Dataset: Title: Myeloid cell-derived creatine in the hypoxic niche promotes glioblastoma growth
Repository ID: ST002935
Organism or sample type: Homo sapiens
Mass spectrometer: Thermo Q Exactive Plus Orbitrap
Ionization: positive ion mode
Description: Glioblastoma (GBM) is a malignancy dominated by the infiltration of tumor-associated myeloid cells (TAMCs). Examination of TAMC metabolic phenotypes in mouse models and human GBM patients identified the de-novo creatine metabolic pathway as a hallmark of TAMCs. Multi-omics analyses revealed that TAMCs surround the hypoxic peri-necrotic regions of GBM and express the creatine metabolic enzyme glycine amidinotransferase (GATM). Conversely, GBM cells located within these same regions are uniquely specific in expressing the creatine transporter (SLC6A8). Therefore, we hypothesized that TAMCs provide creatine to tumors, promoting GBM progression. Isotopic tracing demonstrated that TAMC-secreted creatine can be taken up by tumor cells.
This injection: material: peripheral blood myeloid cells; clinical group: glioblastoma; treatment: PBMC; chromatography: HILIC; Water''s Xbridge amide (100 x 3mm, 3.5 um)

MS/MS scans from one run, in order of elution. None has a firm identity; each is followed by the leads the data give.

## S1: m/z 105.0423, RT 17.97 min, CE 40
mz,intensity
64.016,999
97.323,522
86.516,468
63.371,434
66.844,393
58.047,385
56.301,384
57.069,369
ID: Ion formula probably C4H6N2Na+. Some main peaks are unassigned, so the spectrum may be mixed.

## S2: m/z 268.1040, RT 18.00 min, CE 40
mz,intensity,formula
136.062,999,C5H6N5+
ID: The ion is C10H14N5O4+. Confidence 0.98.
Ranked candidates for C10H13N5O4 [M+H]+: 2-(hydroxymethyl)-5-(2-imino-1H-purin-9-yl)oxolane-3,4-diol, N=c1nc2c(c[nH]1)ncn2C1OC(CO)C(O)C1O: 14%; Adenosine, Nc1ncnc2c1ncn2C1OC(CO)C(O)C1O: 8%; 2-(6-aminopurin-9-yl)oxane-3,4,5-triol, Nc1ncnc2c1ncn2C1OCC(O)C(O)C1O: 5%; Nc1nncc2c1ncn2C1OC(CO)C(O)C1O: 4%; something else: 69%

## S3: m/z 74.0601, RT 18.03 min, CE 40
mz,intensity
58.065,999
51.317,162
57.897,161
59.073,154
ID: The ion is C3H8NO+.
